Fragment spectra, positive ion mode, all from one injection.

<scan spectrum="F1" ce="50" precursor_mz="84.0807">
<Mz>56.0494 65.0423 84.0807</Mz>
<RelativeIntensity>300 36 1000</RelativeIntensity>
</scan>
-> Composition C5H10N+; not identified further. This scan alone may not settle the call. tR 18.1 min.
Fragment ions: m/z 56.0494 C3H6N+ (loss of C2H4); m/z 84.0807 C5H10N+ precursor

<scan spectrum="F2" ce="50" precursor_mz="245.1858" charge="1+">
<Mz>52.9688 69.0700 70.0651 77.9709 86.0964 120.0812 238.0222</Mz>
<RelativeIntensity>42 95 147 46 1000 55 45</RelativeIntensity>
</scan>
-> Tentatively H-Leu-Ile-OH, CCC(C)C(NC(=O)C(N)CC(C)C)C(=O)O or a related isomer (C12H24N2O3, [M+H]+). tR 18.1 min.
Fragment ions: m/z 69.0700 C5H9+; m/z 70.0651 C4H8N+; m/z 86.0964 C5H12N+; m/z 120.0812 C8H10N+

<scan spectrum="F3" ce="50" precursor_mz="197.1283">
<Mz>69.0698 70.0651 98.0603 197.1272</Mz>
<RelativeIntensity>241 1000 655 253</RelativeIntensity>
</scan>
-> Ion C10H17N2O2+, likely [M+H]+ of C10H16N2O2; structure open. tR 18.1 min.
Fragment ions: m/z 69.0698 C5H9+; m/z 70.0651 C4H8N+; m/z 98.0603 C5H8NO+ (loss of C5H9NO); m/z 197.1272 C10H17N2O2+ precursor

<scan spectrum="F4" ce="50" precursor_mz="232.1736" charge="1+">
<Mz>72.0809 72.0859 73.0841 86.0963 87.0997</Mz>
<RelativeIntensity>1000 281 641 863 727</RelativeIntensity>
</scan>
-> Tentatively ValylIsoleucine, CCC(C)C(NC(=O)C(N)C(C)C)C(=O)O or a related isomer (C11H22N2O3, [M+H]+). What was isolated is the M+1 isotope of that ion. tR 18.2 min.

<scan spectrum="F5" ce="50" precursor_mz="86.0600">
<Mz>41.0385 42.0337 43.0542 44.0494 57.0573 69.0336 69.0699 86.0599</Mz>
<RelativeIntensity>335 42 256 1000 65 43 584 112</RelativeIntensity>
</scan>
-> Ion C4H8NO+, likely [M+H]+ of C4H7NO; structure open. The spectrum may be mixed. tR 18.2 min.
Ranked candidates for C4H7NO [M+H]+: pyrrolidin-3-one, O=C1CCNC1, p=0.10; 2-methylazetidin-3-one, CC1NCC1=O, p=0.03; other, p=0.87
Fragment ions: m/z 41.0385 C3H5+ (loss of CH3NO); m/z 42.0337 C2H4N+ (loss of C2H4O); m/z 43.0542 C3H7+ (loss of HNCO); m/z 44.0494 C2H6N+ (loss of C2H2O); m/z 69.0336 C4H5O+ (loss of NH3); m/z 86.0599 C4H8NO+ precursor

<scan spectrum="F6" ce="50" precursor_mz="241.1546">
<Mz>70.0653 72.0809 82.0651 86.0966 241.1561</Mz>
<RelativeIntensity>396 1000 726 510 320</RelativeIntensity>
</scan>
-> Ion C12H21N2O3+, likely [M+H]+ of C12H20N2O3; structure open. Class: Carboxylic acids and derivatives. tR 18.1 min.
Fragment ions: m/z 70.0653 C4H8N+; m/z 72.0809 C4H10N+; m/z 82.0651 C5H8N+; m/z 86.0966 C5H12N+; m/z 241.1561 C12H21N2O3+ precursor

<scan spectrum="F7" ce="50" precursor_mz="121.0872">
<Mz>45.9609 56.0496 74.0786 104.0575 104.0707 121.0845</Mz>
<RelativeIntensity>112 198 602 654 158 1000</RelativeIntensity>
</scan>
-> Fragments with one fitting formula: 56.0496 C3H6N+. No confident formula. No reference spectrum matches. The spectrum may be mixed. tR 18.2 min.

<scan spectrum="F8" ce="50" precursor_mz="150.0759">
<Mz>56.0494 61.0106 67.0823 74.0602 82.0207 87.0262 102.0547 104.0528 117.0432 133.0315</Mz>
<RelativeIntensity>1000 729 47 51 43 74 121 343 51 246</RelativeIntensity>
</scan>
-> Ion C5H12NO4+, likely [M+H]+ of C5H11NO4; structure open. Some main peaks are unassigned, so the spectrum may be mixed. The spectrum may be mixed. tR 18.1 min.

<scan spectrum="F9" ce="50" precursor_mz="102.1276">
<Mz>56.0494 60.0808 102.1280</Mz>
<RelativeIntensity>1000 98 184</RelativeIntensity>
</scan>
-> Composition C6H16N+; not identified further. The spectrum may be mixed. tR 18.2 min.

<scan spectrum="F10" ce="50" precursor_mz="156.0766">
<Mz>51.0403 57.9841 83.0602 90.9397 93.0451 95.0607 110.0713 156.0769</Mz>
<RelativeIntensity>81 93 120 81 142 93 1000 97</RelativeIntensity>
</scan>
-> Likely histidine, NC(Cc1c[nH]cn1)C(=O)O (C6H9N3O2, [M+H]+). tR 18.2 min.
Ranked candidates for C6H9N3O2 [M+H]+: histidine, NC(Cc1c[nH]cn1)C(=O)O, p=0.88; other, p=0.12
Fragment ions: m/z 83.0602 C4H7N2+ (*Cc1c[nH]cn1); m/z 93.0451 C5H5N2+ (loss of CH5NO2); m/z 95.0607 C5H7N2+ (loss of CH3NO2); m/z 110.0713 C5H8N3+ histidine immonium; m/z 156.0769 C6H10N3O2+ precursor

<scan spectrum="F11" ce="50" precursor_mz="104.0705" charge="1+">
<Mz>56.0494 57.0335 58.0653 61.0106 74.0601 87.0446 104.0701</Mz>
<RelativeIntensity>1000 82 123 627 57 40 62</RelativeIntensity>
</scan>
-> Ion C4H10NO2+, likely [M+H]+ of C4H9NO2; structure open. tR 18.2 min.
Ranked candidates for C4H9NO2 [M+H]+: (3-aminooxetan-3-yl)methanol, NC1(CO)COC1, p=0.11; other, p=0.89
Fragment ions: m/z 56.0494 C3H6N+ (loss of CH4O2); m/z 57.0335 C3H5O+ (loss of CH5NO); m/z 58.0653 C3H8N+ (loss of CH2O2); m/z 74.0601 C3H8NO+ (loss of CH2O); m/z 104.0701 C4H10NO2+ precursor

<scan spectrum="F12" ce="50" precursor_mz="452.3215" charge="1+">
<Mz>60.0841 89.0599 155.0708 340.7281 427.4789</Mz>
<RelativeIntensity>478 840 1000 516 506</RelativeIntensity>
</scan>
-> Tentatively Bis[2-(2-butoxyethoxy)ethyl] hexandioate, CCCCOCCOCCOC(=O)CCCCC(=O)OCCOCCOCCCC (C22H42O8, [M+NH4]+). This scan alone may not settle the call. tR 18.1 min.
Ranked candidates for C22H42O8 [M+NH4]+: Bis[2-(2-butoxyethoxy)ethyl] hexandioate, CCCCOCCOCCOC(=O)CCCCC(=O)OCCOCCOCCCC, p=0.56; CCCCCCCCOCCOCCOCCOCCOC(=O)CCCCC(=O)O, p=0.04; bis[2-[2-(2-methylpropoxy)ethoxy]ethyl] hexanedioate, CC(C)COCCOCCOC(=O)CCCCC(=O)OCCOCCOCC(C)C, p=0.03; other, p=0.37
Fragment ions: m/z 89.0599 C4H9O2+; m/z 155.0708 C8H11O3+

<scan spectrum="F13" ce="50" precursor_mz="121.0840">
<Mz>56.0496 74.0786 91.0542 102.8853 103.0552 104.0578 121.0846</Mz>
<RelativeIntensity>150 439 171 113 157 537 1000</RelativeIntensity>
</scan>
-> Composition C8H10N+; not identified further. What was isolated is the M+1 isotope of that ion. The spectrum may be mixed. tR 18.2 min.

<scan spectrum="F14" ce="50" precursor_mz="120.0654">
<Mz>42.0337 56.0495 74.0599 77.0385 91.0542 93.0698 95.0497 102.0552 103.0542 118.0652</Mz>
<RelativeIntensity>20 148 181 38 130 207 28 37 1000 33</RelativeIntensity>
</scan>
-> Composition C4H10NO3+; not identified further. The spectrum may be mixed. tR 18.1 min.

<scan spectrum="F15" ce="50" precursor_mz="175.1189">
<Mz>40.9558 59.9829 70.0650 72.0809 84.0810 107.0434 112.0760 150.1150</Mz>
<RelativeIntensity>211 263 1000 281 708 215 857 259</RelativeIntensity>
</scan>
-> Likely Arginine, NC(N)=NCCCC(N)C(=O)O (C6H14N4O2, [M+H]+). The spectrum may be mixed. tR 18.1 min.
Ranked candidates for C6H14N4O2 [M+H]+: Arginine, NC(N)=NCCCC(N)C(=O)O, p=0.71; other, p=0.29
Fragment ions: m/z 70.0650 C4H8N+; m/z 72.0809 C4H10N+; m/z 84.0810 C5H10N+ (loss of CH5N3O2)

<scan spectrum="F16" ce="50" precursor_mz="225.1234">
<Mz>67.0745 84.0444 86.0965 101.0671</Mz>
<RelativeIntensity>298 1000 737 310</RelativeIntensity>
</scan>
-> Best ion formula, uncertain: C11H17N2O3+. tR 18.2 min.
Ranked candidates for C11H18N2O4 [M+H-H2O]+: Pyroglutamylleucine, CC(C)CC(NC(=O)C1CCC(=O)N1)C(=O)O, p=0.15; other, p=0.85
Fragment ions: m/z 84.0444 C4H6NO+; m/z 86.0965 C5H12N+

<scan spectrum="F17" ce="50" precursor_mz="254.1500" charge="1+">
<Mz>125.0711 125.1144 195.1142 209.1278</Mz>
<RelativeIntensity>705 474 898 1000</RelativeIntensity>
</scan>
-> Composition C12H20N3O3+; not identified further. Class: Carboxylic acids and derivatives. This scan alone may not settle the call. tR 18.2 min.
Fragment ions: m/z 125.0711 C6H9N2O+; m/z 209.1278 C11H17N2O2+ (loss of CH3NO)

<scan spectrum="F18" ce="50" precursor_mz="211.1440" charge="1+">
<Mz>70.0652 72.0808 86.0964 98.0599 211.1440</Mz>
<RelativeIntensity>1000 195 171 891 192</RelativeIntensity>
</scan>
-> Ion C11H19N2O2+, likely [M+H]+ of C11H18N2O2; structure open. tR 18.2 min.
Ranked candidates for C11H18N2O2 [M+H]+: Cyclo(proline-leucine), CC(C)CC1NC(=O)C2CCCN2C1=O, p=0.14; other, p=0.86
Fragment ions: m/z 70.0652 C4H8N+; m/z 72.0808 C4H10N+; m/z 86.0964 C5H12N+; m/z 98.0599 C5H8NO+; m/z 211.1440 C11H19N2O2+ precursor

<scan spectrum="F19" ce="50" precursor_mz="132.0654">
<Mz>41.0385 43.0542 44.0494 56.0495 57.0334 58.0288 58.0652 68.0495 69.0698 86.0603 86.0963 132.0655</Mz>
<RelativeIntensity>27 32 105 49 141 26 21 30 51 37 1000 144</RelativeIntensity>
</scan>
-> Composition C5H10NO3+; not identified further. Some main peaks are unassigned, so the spectrum may be mixed. The spectrum may be mixed. tR 18.2 min.

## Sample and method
Organism or sample type: Escherichia coli
Acquired on: Thermo Orbitrap Exploris 240
Run details: time: 4 h; material: culture supernatant; strain: clinical isolate; dose: 4x MIC
Study: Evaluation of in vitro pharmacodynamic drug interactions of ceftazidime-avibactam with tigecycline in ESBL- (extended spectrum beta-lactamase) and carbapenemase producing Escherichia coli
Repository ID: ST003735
